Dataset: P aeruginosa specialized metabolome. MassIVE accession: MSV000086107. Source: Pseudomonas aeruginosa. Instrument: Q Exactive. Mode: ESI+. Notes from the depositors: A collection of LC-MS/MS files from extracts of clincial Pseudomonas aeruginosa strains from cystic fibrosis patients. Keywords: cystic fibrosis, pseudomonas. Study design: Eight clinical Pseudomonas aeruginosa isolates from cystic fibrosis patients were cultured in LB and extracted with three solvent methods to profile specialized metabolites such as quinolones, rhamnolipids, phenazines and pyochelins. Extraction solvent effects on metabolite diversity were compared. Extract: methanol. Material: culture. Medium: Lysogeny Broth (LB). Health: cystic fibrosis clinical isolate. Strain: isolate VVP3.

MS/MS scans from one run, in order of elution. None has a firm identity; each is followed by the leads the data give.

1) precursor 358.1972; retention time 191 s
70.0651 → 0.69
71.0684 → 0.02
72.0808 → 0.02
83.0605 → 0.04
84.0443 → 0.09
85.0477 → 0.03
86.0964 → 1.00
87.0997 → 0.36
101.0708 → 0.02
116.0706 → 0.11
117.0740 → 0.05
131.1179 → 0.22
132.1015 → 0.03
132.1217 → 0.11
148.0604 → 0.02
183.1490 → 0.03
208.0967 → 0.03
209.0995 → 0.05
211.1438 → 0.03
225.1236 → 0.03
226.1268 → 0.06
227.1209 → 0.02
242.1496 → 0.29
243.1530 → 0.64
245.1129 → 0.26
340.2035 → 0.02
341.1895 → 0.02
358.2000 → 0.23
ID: Ion C16H28N3O6+, likely [M+H]+ of C16H27N3O6; structure open. (p = 0.75).
Peak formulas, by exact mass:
70.0651 C4H8N+
84.0443 C4H6NO+
86.0964 C5H12N+
116.0706 C5H10NO2+
131.1179 C6H15N2O+
242.1496 C11H20N3O3+
245.1129 C10H17N2O5+
358.2000 C16H28N3O6+ precursor
Structure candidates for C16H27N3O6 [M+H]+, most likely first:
Ile-Pro-Glu, CCC(C)C(N)C(=O)N1CCCC1C(=O)NC(CCC(=O)O)C(=O)O: 15%
Leu-Pro-Glu, CC(C)CC(N)C(=O)N1CCCC1C(=O)NC(CCC(=O)O)C(=O)O: 12%
Ile-Glu-Pro, CCC(C)C(N)C(=O)NC(CCC(=O)O)C(=O)N1CCCC1C(=O)O: 11%
Leu-Glu-Pro, CC(C)CC(N)C(=O)NC(CCC(=O)O)C(=O)N1CCCC1C(=O)O: 7%
something else: 55%

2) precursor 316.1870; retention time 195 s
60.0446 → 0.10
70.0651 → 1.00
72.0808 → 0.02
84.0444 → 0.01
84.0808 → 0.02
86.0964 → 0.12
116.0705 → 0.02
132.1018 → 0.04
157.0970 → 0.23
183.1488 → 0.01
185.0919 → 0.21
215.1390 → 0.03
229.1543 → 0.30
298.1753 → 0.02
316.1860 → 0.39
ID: [M+H]+ of C14H25N3O5; a weak lead is Ser-Pro-Ile, CCC(C)C(NC(=O)C1CCCN1C(=O)C(N)CO)C(=O)O or something close to it. (p = 0.56).
Peak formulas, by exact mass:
60.0446 C2H6NO+
70.0651 C4H8N+
86.0964 C5H12N+
132.1018 C6H14NO2+
157.0970 C7H13N2O2+
185.0919 C8H13N2O3+
229.1543 C11H21N2O3+
316.1860 C14H26N3O5+ precursor
Structure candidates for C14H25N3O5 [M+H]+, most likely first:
Ser-Pro-Ile, CCC(C)C(NC(=O)C1CCCN1C(=O)C(N)CO)C(=O)O: 56%
Ser-Pro-Leu, CC(C)CC(NC(=O)C1CCCN1C(=O)C(N)CO)C(=O)O: 10%
something else: 34%

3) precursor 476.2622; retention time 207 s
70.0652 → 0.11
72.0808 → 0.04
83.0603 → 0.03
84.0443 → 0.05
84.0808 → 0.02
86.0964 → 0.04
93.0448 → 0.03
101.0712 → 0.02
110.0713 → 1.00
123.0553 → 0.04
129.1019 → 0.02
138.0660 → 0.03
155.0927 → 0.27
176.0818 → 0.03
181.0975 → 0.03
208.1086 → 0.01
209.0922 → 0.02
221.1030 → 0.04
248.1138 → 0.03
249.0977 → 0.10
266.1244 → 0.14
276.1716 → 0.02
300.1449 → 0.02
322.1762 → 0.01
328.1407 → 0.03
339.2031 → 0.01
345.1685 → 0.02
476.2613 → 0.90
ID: Ion C22H34N7O5+, likely [M+H]+ of C22H33N7O5; structure open. (p = 0.71).
Peak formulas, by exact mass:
70.0652 C4H8N+
72.0808 C4H10N+
84.0443 C4H6NO+
86.0964 C5H12N+
110.0713 C5H8N3+
155.0927 C6H11N4O+
249.0977 C11H13N4O3+
266.1244 C11H16N5O3+
476.2613 C22H34N7O5+ precursor
Structure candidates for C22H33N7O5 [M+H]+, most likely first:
CC(C)CC1NC(=O)C2CCCN2C(=O)C(CCC(N)=O)NC(=O)C(Cc2cnc[nH]2)NC1=O (in silico): 6%
CCC(C)C1NC(=O)C2CCCN2C(=O)C(CCC(N)=O)NC(=O)C(Cc2cnc[nH]2)NC1=O (in silico): 6%
something else: 88%

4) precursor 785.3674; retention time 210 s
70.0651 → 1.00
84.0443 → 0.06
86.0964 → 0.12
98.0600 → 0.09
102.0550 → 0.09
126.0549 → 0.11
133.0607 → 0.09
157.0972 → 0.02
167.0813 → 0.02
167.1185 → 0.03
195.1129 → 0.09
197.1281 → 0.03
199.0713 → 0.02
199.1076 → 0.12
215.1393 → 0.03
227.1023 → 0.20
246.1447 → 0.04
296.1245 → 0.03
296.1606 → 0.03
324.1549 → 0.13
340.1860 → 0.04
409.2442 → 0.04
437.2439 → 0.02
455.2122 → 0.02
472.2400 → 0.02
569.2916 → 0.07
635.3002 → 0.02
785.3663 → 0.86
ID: Ion C33H53N8O14+, likely [M+H]+ of C33H52N8O14; structure open. (p = 0.76).
Peak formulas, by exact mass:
70.0651 C4H8N+
84.0443 C4H6NO+
86.0964 C5H12N+
98.0600 C5H8NO+
102.0550 C4H8NO2+
126.0549 C6H8NO2+
133.0607 C4H9N2O3+
195.1129 C10H15N2O2+
199.1076 C9H15N2O3+
227.1023 C10H15N2O4+
324.1549 C15H22N3O5+
785.3663 C33H53N8O14+ precursor

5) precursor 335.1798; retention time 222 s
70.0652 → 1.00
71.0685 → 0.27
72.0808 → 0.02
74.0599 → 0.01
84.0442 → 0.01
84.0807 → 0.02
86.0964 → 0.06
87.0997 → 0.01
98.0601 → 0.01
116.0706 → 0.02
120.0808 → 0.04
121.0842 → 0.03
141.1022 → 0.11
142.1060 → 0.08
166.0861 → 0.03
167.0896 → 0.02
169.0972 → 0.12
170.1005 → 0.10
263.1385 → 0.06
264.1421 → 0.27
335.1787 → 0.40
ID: [M+H]+ of C17H23N3O4; a weak lead is Ala-Pro-Phe, CC(N)C(=O)N1CCCC1C(=O)NC(Cc1ccccc1)C(=O)O or something close to it. What was isolated is the M+1 isotope of that ion. (p = 0.68)

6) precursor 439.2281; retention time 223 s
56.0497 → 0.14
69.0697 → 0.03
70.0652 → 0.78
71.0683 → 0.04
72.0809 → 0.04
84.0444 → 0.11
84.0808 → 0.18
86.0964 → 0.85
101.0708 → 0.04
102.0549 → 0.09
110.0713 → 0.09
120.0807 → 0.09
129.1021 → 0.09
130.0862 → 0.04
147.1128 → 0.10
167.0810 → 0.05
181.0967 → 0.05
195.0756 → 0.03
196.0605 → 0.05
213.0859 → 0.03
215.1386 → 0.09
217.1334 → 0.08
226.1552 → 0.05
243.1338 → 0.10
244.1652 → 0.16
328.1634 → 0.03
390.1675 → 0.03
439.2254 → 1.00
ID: Fragments with one fitting formula: 167.0810 C8H11N2O2+, 147.1128 C6H15N2O2+, 129.1021 C6H13N2O+, 120.0807 C8H10N+, 110.0713 C5H8N3+, 102.0549 C4H8NO2+, 86.0964 C5H12N+, 84.0808 C5H10N+, 84.0444 C4H6NO+, 70.0652 C4H8N+, 56.0497 C3H6N+. Commonly read as 86.0964 (leucine or isoleucine immonium), 84.0808 (lysine or pipecolate immonium), 70.0652 (proline immonium), though other structures fit. Candidate ion formulas, none certain: C17H32N6NaO6+ (score 0.08, explains 100%). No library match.

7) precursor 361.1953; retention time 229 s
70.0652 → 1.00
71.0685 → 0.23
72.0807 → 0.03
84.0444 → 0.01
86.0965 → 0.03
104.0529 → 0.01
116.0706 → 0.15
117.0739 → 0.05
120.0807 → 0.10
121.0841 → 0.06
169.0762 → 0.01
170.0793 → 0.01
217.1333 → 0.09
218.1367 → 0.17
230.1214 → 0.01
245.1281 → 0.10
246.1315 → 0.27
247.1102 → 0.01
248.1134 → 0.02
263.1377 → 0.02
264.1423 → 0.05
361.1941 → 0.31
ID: [M+H]+ of C19H25N3O4; a weak lead is Pro-Pro-Phe, O=C(O)C(Cc1ccccc1)NC(=O)C1CCCN1C(=O)C1CCCN1 or something close to it. What was isolated is the M+1 isotope of that ion. (p = 0.67)

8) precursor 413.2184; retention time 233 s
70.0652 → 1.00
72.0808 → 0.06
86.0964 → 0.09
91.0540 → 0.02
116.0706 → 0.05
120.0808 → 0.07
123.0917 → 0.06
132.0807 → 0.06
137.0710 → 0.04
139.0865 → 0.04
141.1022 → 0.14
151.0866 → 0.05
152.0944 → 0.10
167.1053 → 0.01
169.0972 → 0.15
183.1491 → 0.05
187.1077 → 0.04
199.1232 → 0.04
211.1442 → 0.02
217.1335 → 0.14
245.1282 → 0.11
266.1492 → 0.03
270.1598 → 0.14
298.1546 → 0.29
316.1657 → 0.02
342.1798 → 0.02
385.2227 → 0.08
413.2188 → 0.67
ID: Ion C22H29N4O4+, likely [M+H]+ of C22H28N4O4; structure open. (p = 0.74).
Peak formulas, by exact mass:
70.0652 C4H8N+
72.0808 C4H10N+
86.0964 C5H12N+
116.0706 C5H10NO2+
120.0808 C8H10N+
123.0917 C7H11N2+
132.0807 C9H10N+
139.0865 C7H11N2O+
141.1022 C7H13N2O+
151.0866 C8H11N2O+
169.0972 C8H13N2O2+
183.1491 C10H19N2O+
217.1335 C13H17N2O+
245.1282 C14H17N2O2+
270.1598 C16H20N3O+
298.1546 C17H20N3O2+
385.2227 C21H29N4O3+
413.2188 C22H29N4O4+ precursor

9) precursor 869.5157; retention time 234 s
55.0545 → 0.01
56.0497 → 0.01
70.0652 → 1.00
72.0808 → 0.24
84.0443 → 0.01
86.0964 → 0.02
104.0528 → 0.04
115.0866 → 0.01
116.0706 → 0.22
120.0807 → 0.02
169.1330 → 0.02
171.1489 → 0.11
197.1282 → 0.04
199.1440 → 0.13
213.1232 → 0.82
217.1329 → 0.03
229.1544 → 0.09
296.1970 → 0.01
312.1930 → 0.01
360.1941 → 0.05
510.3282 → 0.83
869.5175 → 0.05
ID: Fragments with one fitting formula: 171.1489 C9H19N2O+, 116.0706 C5H10NO2+, 72.0808 C4H10N+, 70.0652 C4H8N+. Commonly read as 70.0652 (proline immonium), though other structures fit. No confident formula. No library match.

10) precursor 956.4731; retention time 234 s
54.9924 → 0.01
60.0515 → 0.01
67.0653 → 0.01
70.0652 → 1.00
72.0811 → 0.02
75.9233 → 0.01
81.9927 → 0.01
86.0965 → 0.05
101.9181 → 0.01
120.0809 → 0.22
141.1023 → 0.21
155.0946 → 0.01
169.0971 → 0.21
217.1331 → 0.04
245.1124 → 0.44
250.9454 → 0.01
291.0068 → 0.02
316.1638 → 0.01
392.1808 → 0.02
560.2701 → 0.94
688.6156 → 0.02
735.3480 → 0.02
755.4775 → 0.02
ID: Fragments with one fitting formula: 169.0971 C8H13N2O2+, 141.1023 C7H13N2O+, 120.0809 C8H10N+, 70.0652 C4H8N+. Commonly read as 120.0809 (phenylalanine immonium), 70.0652 (proline immonium), though other structures fit. No confident formula. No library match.

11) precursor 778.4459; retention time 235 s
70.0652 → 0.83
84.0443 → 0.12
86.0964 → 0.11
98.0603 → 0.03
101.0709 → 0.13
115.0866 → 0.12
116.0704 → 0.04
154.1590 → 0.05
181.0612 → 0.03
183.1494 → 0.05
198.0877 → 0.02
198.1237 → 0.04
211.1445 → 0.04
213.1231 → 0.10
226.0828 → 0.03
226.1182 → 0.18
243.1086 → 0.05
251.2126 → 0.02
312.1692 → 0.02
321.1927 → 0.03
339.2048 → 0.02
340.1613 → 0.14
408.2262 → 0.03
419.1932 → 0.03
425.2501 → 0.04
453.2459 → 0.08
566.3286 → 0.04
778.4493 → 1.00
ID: [M+H]+ of C36H59N9O10; a weak lead is CCC(C)C(NC(=O)C(CC(N)=O)NC(=O)C(CCC(N)=O)NC(=O)C1CCCN1C(=O)C(N)CC(C)C)C(=O)N1CCCC1C(=O)N1CCCC1C(=O)O or something close to it. (p = 0.52).
Peak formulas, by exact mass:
70.0652 C4H8N+
84.0443 C4H6NO+
86.0964 C5H12N+
101.0709 C4H9N2O+
115.0866 C5H11N2O+
116.0704 C5H10NO2+
154.1590 C10H20N+
183.1494 C10H19N2O+
198.1237 C9H16N3O2+
211.1445 C11H19N2O2+
213.1231 C10H17N2O3+
226.1182 C10H16N3O3+
243.1086 C9H15N4O4+
340.1613 C14H22N5O5+
453.2459 C20H33N6O6+
566.3286 C26H44N7O7+
778.4493 C36H60N9O10+ precursor
Structure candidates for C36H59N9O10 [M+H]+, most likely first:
CCC(C)C(NC(=O)C(CC(N)=O)NC(=O)C(CCC(N)=O)NC(=O)C1CCCN1C(=O)C(N)CC(C)C)C(=O)N1CCCC1C(=O)N1CCCC1C(=O)O: 33%
something else: 67%

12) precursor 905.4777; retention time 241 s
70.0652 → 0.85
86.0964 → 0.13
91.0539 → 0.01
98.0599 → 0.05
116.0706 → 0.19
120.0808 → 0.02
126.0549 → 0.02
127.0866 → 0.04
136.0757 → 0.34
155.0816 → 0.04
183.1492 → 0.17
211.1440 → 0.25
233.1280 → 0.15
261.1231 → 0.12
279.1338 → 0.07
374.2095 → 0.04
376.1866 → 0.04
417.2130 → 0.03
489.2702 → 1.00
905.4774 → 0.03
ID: Best ion formula, uncertain: C46H65N8O11+. This spectrum alone may not be enough to confirm it. (p = 0.73).
Peak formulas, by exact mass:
70.0652 C4H8N+
86.0964 C5H12N+
98.0599 C5H8NO+
116.0706 C5H10NO2+
127.0866 C6H11N2O+
136.0757 C8H10NO+
155.0816 C7H11N2O2+
183.1492 C10H19N2O+
211.1440 C11H19N2O2+
233.1280 C13H17N2O2+
261.1231 C14H17N2O3+
279.1338 C14H19N2O4+
905.4774 C46H65N8O11+ precursor
Structure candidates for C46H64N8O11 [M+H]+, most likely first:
CC(NC(=O)C(NC(=O)C(N)Cc1ccccc1)C(C)C)C(=O)N1CCCC1C(=O)NC(Cc1ccccc1)C(=O)N1CCCC1C(=O)NC(CCC(=O)O)C(=O)NC(C(=O)O)C(C)C: 40%
something else: 60%

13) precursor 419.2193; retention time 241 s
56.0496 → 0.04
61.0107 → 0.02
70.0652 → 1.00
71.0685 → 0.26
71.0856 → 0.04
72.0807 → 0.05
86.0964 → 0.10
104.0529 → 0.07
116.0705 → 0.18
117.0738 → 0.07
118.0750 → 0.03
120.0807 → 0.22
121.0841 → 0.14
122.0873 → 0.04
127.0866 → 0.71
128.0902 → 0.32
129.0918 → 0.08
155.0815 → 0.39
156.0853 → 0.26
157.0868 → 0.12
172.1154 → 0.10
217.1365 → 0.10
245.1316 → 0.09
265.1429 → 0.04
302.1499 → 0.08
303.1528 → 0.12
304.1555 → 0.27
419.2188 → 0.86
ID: Best ion formula, uncertain: C23H27N6O2+. (p = 0.54).
Peak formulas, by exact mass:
70.0652 C4H8N+
72.0807 C4H10N+
86.0964 C5H12N+
116.0705 C5H10NO2+
120.0807 C8H10N+
127.0866 C6H11N2O+
155.0815 C7H11N2O2+
245.1316 C19H17+
304.1555 C18H18N5+
419.2188 C23H27N6O2+ precursor

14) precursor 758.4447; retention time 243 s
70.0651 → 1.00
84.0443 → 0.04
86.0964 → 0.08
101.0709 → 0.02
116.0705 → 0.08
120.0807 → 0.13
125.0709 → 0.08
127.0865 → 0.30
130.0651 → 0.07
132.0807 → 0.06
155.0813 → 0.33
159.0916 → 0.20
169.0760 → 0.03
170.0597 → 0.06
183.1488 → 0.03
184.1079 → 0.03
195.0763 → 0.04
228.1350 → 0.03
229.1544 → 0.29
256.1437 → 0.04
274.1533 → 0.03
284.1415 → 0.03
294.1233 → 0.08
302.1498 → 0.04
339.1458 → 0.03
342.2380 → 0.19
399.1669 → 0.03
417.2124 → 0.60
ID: Ion C38H60N7O9+, likely [M+H]+ of C38H59N7O9; structure open. (p = 0.76).
Peak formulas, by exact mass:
70.0651 C4H8N+
84.0443 C4H6NO+
86.0964 C5H12N+
116.0705 C5H10NO2+
120.0807 C8H10N+
125.0709 C6H9N2O+
127.0865 C6H11N2O+
130.0651 C9H8N+
132.0807 C9H10N+
155.0813 C7H11N2O2+
159.0916 C10H11N2+
170.0597 C11H8NO+
229.1544 C11H21N2O3+
294.1233 C17H16N3O2+
302.1498 C16H20N3O3+
342.2380 C17H32N3O4+

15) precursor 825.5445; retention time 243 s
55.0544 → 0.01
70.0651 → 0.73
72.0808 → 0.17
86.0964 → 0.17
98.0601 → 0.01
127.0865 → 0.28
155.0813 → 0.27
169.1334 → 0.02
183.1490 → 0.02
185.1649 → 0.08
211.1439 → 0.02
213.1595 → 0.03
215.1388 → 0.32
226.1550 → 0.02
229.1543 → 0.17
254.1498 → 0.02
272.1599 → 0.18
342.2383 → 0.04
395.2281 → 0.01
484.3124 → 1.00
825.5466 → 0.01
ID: Fragments with one fitting formula: 155.0813 C7H11N2O2+, 127.0865 C6H11N2O+, 86.0964 C5H12N+, 72.0808 C4H10N+, 70.0651 C4H8N+. Commonly read as 86.0964 (leucine or isoleucine immonium), 70.0651 (proline immonium), though other structures fit. No confident formula. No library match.

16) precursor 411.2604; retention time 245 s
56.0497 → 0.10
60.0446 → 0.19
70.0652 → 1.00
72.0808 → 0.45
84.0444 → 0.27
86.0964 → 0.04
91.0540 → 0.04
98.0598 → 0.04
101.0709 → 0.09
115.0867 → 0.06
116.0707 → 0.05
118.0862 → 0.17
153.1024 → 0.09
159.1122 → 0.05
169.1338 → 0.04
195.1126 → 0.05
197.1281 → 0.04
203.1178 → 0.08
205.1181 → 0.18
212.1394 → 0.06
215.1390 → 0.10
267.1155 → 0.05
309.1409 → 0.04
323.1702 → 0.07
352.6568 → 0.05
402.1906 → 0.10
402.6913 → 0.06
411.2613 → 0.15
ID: Ion C20H35N4O5+, likely [M+H]+ of C20H34N4O5; structure open. (p = 0.84).
Peak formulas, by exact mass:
56.0497 C3H6N+
60.0446 C2H6NO+
70.0652 C4H8N+
72.0808 C4H10N+
84.0444 C4H6NO+
101.0709 C4H9N2O+
115.0867 C5H11N2O+
116.0707 C5H10NO2+
118.0862 C5H12NO2+
153.1024 C8H13N2O+
159.1122 C7H15N2O2+
169.1338 C9H17N2O+
195.1126 C10H15N2O2+
197.1281 C10H17N2O2+
203.1178 C12H15N2O+
205.1181 C8H17N2O4+
212.1394 C10H18N3O2+
215.1390 C10H19N2O3+
323.1702 C15H23N4O4+
411.2613 C20H35N4O5+ precursor

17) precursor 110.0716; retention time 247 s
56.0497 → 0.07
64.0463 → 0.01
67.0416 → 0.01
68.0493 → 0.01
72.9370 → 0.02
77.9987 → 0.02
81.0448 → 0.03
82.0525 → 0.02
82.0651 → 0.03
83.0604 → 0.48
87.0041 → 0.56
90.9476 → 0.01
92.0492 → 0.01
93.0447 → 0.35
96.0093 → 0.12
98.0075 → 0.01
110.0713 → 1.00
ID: The ion is C5H8N3+. May be an in-source fragment. (p = 0.98).
Peak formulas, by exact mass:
56.0497 C3H6N+
81.0448 C4H5N2+
83.0604 C4H7N2+
93.0447 C5H5N2+
110.0713 C5H8N3+ precursor

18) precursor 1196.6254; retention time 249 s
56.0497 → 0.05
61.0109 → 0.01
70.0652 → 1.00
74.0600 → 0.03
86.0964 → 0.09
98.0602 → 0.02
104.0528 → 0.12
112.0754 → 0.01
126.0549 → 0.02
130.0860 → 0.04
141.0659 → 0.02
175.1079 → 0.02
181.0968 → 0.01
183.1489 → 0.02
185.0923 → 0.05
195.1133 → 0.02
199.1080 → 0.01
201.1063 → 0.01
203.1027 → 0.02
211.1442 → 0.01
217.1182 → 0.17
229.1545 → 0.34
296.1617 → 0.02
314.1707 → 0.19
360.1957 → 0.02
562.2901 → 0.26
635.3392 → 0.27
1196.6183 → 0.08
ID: Fragments with one fitting formula: 86.0964 C5H12N+, 70.0652 C4H8N+. Commonly read as 70.0652 (proline immonium), though other structures fit. No confident formula. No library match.

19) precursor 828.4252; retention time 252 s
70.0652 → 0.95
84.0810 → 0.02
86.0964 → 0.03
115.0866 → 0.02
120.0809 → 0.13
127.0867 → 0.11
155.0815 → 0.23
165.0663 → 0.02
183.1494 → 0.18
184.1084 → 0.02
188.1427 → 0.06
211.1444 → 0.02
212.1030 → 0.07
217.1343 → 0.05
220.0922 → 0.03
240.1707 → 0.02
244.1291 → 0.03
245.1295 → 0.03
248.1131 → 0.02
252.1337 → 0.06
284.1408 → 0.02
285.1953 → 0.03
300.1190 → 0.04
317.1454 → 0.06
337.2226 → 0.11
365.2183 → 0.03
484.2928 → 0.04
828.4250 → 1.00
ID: Fragments with one fitting formula: 155.0815 C7H11N2O2+, 127.0867 C6H11N2O+, 120.0809 C8H10N+, 70.0652 C4H8N+. Commonly read as 70.0652 (proline immonium), though other structures fit. No confident formula. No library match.
